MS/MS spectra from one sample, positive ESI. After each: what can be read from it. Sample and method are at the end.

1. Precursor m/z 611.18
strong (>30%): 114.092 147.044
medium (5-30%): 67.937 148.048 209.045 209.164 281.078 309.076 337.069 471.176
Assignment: Small ions: 114.092 C6H12NO+. Elutes at 177 s.

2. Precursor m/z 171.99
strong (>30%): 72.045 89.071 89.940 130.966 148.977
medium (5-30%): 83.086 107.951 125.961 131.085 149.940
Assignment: Likely inorganic or metal-containing ion. Estimated probability 0.80. Elutes at 177 s.

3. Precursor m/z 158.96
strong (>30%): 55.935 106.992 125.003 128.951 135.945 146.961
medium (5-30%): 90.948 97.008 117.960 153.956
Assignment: Likely inorganic or metal-containing ion. Estimated probability 0.80. Elutes at 178 s.

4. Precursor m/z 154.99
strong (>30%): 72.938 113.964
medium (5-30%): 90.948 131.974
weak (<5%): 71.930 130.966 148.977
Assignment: Likely inorganic or metal-containing ion. Estimated probability 0.80. Elutes at 178 s.

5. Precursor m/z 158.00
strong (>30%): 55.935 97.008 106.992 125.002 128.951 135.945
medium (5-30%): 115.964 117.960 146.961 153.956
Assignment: Likely inorganic or metal-containing ion. Estimated probability 0.80. Elutes at 178 s.

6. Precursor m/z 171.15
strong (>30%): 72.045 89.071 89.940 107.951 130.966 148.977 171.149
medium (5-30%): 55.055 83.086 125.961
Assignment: Small ions: 89.071 C3H9N2O+, 83.086 C6H11+, 72.045 C3H6NO+, 55.055 C4H7+. Elutes at 178 s.

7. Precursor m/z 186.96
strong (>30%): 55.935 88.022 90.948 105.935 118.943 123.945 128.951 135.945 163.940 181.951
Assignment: Likely inorganic or metal-containing ion. Estimated probability 0.80. Elutes at 180 s.

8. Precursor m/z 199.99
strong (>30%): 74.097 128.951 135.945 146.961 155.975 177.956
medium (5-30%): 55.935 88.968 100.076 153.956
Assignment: Probably not a sample metabolite as such: iron adduct ion, FeC4H13O3Cl+. Estimated probability 0.94. Elutes at 180 s.

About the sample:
Organism: Euphorbiaceae
MS platform: Q-Exactive Plus
Preparation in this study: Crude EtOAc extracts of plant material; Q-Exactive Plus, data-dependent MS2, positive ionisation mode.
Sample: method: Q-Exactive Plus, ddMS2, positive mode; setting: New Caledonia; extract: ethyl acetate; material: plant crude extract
Data set: New Caledonian Euphorbiaceae part1
Tags: euphorbiaceae, new-caledonia
